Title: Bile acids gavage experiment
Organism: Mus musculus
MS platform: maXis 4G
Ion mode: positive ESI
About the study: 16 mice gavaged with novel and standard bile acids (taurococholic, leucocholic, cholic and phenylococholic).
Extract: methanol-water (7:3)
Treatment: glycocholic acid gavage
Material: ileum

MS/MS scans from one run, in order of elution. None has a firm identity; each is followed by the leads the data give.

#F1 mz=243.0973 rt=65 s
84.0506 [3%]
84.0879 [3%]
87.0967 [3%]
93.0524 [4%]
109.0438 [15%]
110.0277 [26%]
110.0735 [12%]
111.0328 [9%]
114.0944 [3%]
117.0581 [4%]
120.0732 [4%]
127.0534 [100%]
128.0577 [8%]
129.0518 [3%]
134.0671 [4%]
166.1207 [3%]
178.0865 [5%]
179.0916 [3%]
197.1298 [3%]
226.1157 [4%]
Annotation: Tentative composition C10H15N2O5+. A better scan would help confirm this.

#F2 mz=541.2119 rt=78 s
102.0592 [20%]
110.0746 [6%]
119.0536 [9%] <C5H11OS+>
120.0670 [7%]
120.0842 [8%] <C5H14NS+>
130.0897 [6%]
136.0784 [100%] <C5H14NOS+>
137.0825 [12%]
138.0566 [9%]
138.0821 [6%]
156.0784 [8%]
158.0926 [6%] <C6H12N3O2+>
167.0849 [6%]
171.1131 [6%] <C8H15N2O2+>
173.0905 [8%]
201.0861 [5%]
202.0886 [9%]
213.0862 [9%]
214.0961 [5%]
223.1009 [7%]
231.0984 [33%]
241.0880 [7%]
244.1695 [10%] <C16H22NO+>
247.1141 [5%]
265.1163 [20%] <C9H21N4OS2+>
293.1128 [22%] <C14H17N2O5+>
295.1275 [6%]
342.1273 [6%] <C18H20N3O2S+>
Annotation: Tentative composition C24H37N4O6S2+. Estimated probability 0.56.

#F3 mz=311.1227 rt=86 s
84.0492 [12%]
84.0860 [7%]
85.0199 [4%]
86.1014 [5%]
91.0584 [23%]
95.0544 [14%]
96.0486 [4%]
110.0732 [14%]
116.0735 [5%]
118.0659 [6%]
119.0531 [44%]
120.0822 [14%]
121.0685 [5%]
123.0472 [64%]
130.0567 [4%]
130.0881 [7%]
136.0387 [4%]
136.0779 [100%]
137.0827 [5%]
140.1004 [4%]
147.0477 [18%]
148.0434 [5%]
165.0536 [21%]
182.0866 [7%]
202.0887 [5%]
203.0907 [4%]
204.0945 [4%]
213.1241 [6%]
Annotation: The ion is C14H19N2O6+. A better scan would help confirm this. Much of the strong signal is not assigned to this ion.

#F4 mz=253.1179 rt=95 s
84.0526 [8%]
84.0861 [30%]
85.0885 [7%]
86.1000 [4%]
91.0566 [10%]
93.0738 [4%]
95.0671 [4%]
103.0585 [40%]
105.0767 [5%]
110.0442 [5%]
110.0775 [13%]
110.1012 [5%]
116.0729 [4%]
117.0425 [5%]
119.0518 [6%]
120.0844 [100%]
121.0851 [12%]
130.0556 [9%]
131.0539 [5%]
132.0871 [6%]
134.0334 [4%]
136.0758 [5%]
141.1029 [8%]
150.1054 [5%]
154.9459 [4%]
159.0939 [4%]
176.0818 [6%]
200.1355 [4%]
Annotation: Tentative composition C12H17N2O4+. A better scan would help confirm this. Much of the strong signal is not assigned to this ion.

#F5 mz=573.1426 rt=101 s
97.0311 [19%]
112.0540 [42%]
131.0730 [8%]
136.0659 [100%]
137.0658 [9%]
147.1152 [7%]
156.0748 [9%]
181.1053 [9%]
187.1042 [8%]
199.0735 [8%]
201.1185 [7%]
225.1191 [9%] <C6H17N4O5+>
226.0868 [7%] <C14H12NO2+>
228.1353 [11%]
232.0781 [9%] <C4H14N3O8+>
241.0844 [15%]
244.0892 [8%]
250.0944 [11%]
300.1527 [8%]
309.0361 [7%]
310.1896 [7%]
330.0562 [11%]
348.0693 [58%]
348.1376 [7%]
359.1590 [8%]
391.1979 [11%] <C17H25N7O4+•>
462.0959 [10%]
570.2644 [9%]
Annotation: [M+H]+ of C19H25N8O11P; probably CpA, Nc1ccn(C2OC(CO)C(OP(=O)(O)OCC3OC(n4cnc5c(N)ncnc54)C(O)C3O)C2O)c(=O)n1 or a near isomer. Estimated probability 0.76.
Chance of each structure for C19H25N8O11P [M+H]+: CpA, Nc1ccn(C2OC(CO)C(OP(=O)(O)OCC3OC(n4cnc5c(N)ncnc54)C(O)C3O)C2O)c(=O)n1 0.21; Nc1ccn(C2OC(COP(=O)(O)OC3C(O)C(CO)OC3n3cnc4c(N)ncnc43)C(O)C2O)c(=O)n1 0.19; Nc1ccn(C2OC(COP(=O)(O)OC3C(CO)OC(n4cnc5c(N)ncnc54)C3O)C(O)C2O)c(=O)n1 0.18; Nc1ccn(C2OC(CO)C(O)C2OP(=O)(O)OCC2OC(n3cnc4c(N)ncnc43)C(O)C2O)c(=O)n1 0.06; Nc1ccn(C2OC(CO)C(C(OP(=O)(O)O)C3OC(n4cnc5c(N)ncnc54)C(O)C3O)C2O)c(=O)n1 0.04; other 0.32

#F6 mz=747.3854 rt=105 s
129.1051 [10%]
147.1149 [4%]
185.1646 [13%] <C10H21N2O+>
203.1091 [6%]
213.1630 [10%]
214.1645 [4%]
229.1115 [3%]
244.1265 [5%] <C5H18N5O6+>
262.1418 [29%] <C11H16N7O+>
274.1020 [6%]
297.1729 [4%]
300.1867 [5%]
371.1237 [4%] <C19H19N2O6+>
373.1718 [10%]
374.1686 [5%] <C14H24N5O7+>
387.1926 [6%]
389.1291 [16%]
448.2018 [14%]
449.2117 [4%]
500.2322 [4%] <C16H34N7O11+>
517.2207 [5%] <C15H33N8O12+>
535.2335 [29%] <C15H35N8O13+>
536.2342 [9%]
543.2286 [4%]
601.2830 [7%] <C25H41N6O11+>
648.3149 [8%] <C30H44N6O10+•>
730.3810 [5%]
747.3907 [100%] <C31H55N8O13+ (precursor)>
Annotation: Tentatively CC(C)CC(NC(=O)C(N)C(C)C)C(=O)NC(CO)C(=O)NCC(=O)NC(CCC(=O)O)C(=O)NC(CC(=O)O)C(=O)NC(CCCCN)C(=O)O or a related isomer (C31H54N8O13, [M+H]+). Estimated probability 0.50.
Chance of each structure for C31H54N8O13 [M+H]+: CC(C)CC(NC(=O)C(N)C(C)C)C(=O)NC(CO)C(=O)NCC(=O)NC(CCC(=O)O)C(=O)NC(CC(=O)O)C(=O)NC(CCCCN)C(=O)O 0.39; CCC(C)C(NC(=O)C(N)C(C)C)C(=O)NC(CO)C(=O)NCC(=O)NC(CCC(=O)O)C(=O)NC(CC(=O)O)C(=O)NC(CCCCN)C(=O)O (in silico) 0.08; CC(C)CC(NC(=O)C(N)C(C)C)C(=O)NC(CO)C(=O)NC(C)C(=O)NC(CC(=O)O)C(=O)NC(CC(=O)O)C(=O)NC(CCCCN)C(=O)O 0.04; other 0.49

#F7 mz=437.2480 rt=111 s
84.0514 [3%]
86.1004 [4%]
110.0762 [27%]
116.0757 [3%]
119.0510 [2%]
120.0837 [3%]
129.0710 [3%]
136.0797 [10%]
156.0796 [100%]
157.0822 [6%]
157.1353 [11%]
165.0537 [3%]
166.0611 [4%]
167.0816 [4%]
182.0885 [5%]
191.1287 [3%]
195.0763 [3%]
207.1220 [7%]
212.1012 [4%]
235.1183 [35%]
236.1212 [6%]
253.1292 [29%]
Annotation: Tentative composition C20H33N6O5+. A better scan would help confirm this.

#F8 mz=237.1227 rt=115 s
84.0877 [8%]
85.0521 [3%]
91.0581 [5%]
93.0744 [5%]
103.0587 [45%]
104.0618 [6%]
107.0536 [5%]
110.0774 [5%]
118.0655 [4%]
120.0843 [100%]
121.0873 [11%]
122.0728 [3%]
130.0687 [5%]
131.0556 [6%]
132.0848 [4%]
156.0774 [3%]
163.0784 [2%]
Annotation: Likely formula C12H16N2O3 ([M+H]+, ion C12H17N2O3+). Much of the strong signal is not assigned to this ion.

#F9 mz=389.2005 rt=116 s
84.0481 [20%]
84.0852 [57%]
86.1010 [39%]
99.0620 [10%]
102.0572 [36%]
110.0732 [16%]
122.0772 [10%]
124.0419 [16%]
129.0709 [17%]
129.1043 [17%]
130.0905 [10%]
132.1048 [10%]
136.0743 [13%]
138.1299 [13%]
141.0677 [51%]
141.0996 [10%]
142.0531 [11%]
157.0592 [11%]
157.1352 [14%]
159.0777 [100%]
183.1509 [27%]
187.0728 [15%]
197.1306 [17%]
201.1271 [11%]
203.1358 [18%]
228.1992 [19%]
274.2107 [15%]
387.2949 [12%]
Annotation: Tentative composition C16H29N4O7+. Much of the strong signal is not assigned to this ion.

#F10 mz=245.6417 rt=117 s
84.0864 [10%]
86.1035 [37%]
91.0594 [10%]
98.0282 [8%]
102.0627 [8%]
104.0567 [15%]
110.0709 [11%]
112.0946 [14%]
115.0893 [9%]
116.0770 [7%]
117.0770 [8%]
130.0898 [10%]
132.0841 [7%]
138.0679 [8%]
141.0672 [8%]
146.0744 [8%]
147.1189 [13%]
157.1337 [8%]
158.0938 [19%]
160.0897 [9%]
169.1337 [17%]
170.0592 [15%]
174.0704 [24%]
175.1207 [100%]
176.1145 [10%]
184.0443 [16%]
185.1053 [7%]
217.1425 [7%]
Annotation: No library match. Formula: undetermined.

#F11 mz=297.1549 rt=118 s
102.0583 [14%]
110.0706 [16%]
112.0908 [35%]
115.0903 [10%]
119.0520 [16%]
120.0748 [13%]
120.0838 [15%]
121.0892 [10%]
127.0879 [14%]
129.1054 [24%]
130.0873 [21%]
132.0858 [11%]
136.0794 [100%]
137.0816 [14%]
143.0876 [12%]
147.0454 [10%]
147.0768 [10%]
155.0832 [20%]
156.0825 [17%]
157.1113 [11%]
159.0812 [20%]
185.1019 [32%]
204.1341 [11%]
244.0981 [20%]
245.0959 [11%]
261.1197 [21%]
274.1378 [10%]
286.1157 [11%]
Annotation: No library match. Formula: undetermined. Fragments with one fitting formula: 147.0768 C5H11N2O3+.

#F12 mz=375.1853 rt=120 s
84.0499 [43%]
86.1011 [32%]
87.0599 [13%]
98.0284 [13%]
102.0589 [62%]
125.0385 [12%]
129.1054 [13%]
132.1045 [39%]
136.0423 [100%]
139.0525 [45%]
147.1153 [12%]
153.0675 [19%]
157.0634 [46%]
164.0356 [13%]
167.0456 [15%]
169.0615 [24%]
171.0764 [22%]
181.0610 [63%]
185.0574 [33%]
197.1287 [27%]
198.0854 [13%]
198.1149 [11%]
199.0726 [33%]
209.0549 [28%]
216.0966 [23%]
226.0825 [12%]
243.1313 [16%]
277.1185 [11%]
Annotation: Likely formula C15H26N4O7 ([M+H]+, ion C15H27N4O7+).

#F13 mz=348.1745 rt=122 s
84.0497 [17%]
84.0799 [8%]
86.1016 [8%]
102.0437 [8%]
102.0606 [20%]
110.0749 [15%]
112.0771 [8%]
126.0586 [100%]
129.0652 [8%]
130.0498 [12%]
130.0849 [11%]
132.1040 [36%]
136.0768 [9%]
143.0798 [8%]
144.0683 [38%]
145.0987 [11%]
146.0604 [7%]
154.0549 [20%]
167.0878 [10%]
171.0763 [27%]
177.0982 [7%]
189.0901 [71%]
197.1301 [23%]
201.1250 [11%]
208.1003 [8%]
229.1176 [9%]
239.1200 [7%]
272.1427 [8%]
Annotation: Tentative composition C14H26N3O7+. Much of the strong signal is not assigned to this ion.

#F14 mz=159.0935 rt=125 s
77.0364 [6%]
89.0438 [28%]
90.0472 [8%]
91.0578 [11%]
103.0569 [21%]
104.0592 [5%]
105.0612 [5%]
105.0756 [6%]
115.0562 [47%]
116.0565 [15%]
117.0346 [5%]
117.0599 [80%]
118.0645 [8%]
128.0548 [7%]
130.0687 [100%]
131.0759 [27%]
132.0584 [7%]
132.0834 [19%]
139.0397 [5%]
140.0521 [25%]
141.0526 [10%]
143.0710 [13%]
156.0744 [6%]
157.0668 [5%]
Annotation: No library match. Formula: undetermined. Neutral losses: HCN to 132.0834.

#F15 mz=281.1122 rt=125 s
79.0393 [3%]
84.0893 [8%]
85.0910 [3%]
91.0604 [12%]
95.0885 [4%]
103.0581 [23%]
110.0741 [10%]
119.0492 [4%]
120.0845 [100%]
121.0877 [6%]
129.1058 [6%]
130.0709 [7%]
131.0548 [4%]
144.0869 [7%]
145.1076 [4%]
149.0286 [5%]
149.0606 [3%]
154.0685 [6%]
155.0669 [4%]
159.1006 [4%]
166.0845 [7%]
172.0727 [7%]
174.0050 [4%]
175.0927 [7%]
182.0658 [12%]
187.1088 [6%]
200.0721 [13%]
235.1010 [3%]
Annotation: [M+H]+ of C13H16N2O5; probably Asp-Phe, NC(CC(=O)O)C(=O)NC(Cc1ccccc1)C(=O)O or a near isomer. Much of the strong signal is not assigned to this ion.

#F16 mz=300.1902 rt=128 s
81.0718 [7%]
84.0874 [6%]
89.0626 [6%]
110.0704 [12%]
112.1190 [7%]
114.0635 [6%]
114.0931 [6%]
116.0685 [8%]
129.0684 [6%]
129.1034 [8%] <C6H13N2O+>
130.0687 [7%]
130.0844 [9%]
131.0583 [7%]
137.0710 [6%] <C7H9N2O+>
138.0474 [6%]
140.0758 [7%]
143.1201 [10%]
147.1163 [6%] <C11H15+>
152.0629 [11%] <C12H8+•>
164.1178 [8%] <C9H14N3+>
187.1104 [100%] <C11H13N3+•>
188.1094 [22%]
199.0689 [6%]
201.1203 [8%]
206.0797 [7%]
221.1366 [6%]
238.0858 [7%]
258.1395 [6%]
Annotation: Likely formula C14H25N3O4 ([M+H]+, ion C14H26N3O4+). Estimated probability 0.78.
Chance of each structure for C14H25N3O4 [M+H]+: Leu-Pro-Ala, CC(C)CC(N)C(=O)N1CCCC1C(=O)NC(C)C(=O)O 0.20; Ile-Ala-Pro, CCC(C)C(N)C(=O)NC(C)C(=O)N1CCCC1C(=O)O 0.09; Ile-Pro-Ala, CCC(C)C(N)C(=O)N1CCCC1C(=O)NC(C)C(=O)O 0.07; other 0.64

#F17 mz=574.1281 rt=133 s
86.1053 [4%]
97.0321 [12%]
110.0691 [4%]
112.0493 [4%]
136.0643 [100%]
137.0655 [8%]
139.0881 [4%]
141.1023 [3%]
143.1189 [7%] <C7H15N2O+>
147.1081 [5%]
185.0961 [4%]
187.0740 [3%]
187.1082 [10%] <C8H15N2O3+>
188.0742 [8%]
198.0895 [5%] <C6H17NO4P+>
202.0566 [3%]
205.0937 [5%] <C6H13N4O4+>
213.0920 [7%] <C14H13O2+>
215.1354 [7%]
217.0784 [3%]
223.0460 [3%]
225.1209 [3%]
226.1616 [3%]
227.0656 [10%]
228.1313 [3%]
249.1092 [3%]
258.1541 [4%]
440.2182 [3%]
Annotation: Likely formula C19H24N7O12P ([M+H]+, ion C19H25N7O12P+). A better scan would help confirm this. Estimated probability 0.76.
Chance of each structure for C19H24N7O12P [M+H]+: Nc1ncnc2c1ncn2C1OC(CO)C(OP(=O)(O)OCC2OC(n3ccc(=O)[nH]c3=O)C(O)C2O)C1O 0.28; Uridylyladenosine, Nc1ncnc2c1ncn2C1OC(COP(=O)(O)OC2C(CO)OC(n3ccc(=O)[nH]c3=O)C2O)C(O)C1O 0.06; Nc1ncnc2c1ncn2C1OC(CC2(CO)OC(n3ccc(=O)[nH]c3=O)C(O)C2OP(=O)(O)O)C(O)C1O 0.05; Nc1ncnc2c1ncn2C1OC(CC2(n3ccc(=O)[nH]c3=O)OC(COP(=O)(O)O)C(O)C2O)C(O)C1O 0.03; Nc1ncnc2c1ncn2C1OC(COP(=O)(O)OC2C(O)C(CO)OC2n2ccc(O)nc2=O)C(O)C1O 0.03; other 0.55

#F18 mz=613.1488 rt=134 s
97.0334 [23%]
101.0752 [4%]
129.1052 [5%]
136.0654 [100%]
137.0675 [7%]
146.0547 [4%]
150.0814 [4%]
152.0596 [50%]
153.0536 [6%]
156.0694 [6%]
175.1186 [5%] <C6H15N4O2+>
181.0526 [5%]
183.1139 [6%]
188.0706 [9%]
213.0134 [6%]
217.0861 [4%]
217.1267 [4%]
232.0870 [16%] <C15H10N3+>
309.0317 [4%]
330.0621 [5%]
348.0678 [70%]
349.0711 [9%]
444.0883 [6%]
445.0891 [5%]
462.1008 [21%]
463.1042 [7%]
478.0830 [5%]
613.1569 [5%] <C20H26N10O11P+ (precursor)>
Annotation: Likely formula C20H25N10O11P ([M+H]+, ion C20H26N10O11P+). Class: Purine nucleotides. Estimated probability 0.92.
Chance of each structure for C20H25N10O11P [M+H]+: Nc1nc2c(ncn2C2OC(CO)C(O)C2OP(=O)(O)OCC2OC(n3cnc4c(N)ncnc43)C(O)C2O)c(=O)[nH]1 0.24; Nc1nc2c(ncn2C2OC(COP(=O)(O)OC3C(CO)OC(n4cnc5c(N)ncnc54)C3O)C(O)C2O)c(=O)[nH]1 0.17; Nc1nc2c(ncn2C2OC(CO)C(OP(=O)(O)OCC3OC(n4cnc5c(N)ncnc54)C(O)C3O)C2O)c(=O)[nH]1 0.07; Nc1nc2c(ncn2C2OC(COP(=O)(O)OCC3OC(n4cnc5c(N)ncnc54)C(O)C3O)C(O)C2O)c(=O)[nH]1 0.03; other 0.49

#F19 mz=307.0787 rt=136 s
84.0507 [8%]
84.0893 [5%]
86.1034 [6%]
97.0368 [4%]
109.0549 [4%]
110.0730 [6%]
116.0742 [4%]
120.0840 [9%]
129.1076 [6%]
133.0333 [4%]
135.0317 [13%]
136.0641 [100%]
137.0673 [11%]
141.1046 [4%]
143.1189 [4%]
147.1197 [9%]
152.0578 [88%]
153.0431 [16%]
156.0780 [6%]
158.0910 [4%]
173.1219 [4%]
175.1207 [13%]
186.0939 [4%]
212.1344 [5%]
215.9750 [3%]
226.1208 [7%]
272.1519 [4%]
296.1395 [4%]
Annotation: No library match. Tentative formulas, best first: C9H16N4O6P+, score 0.11.
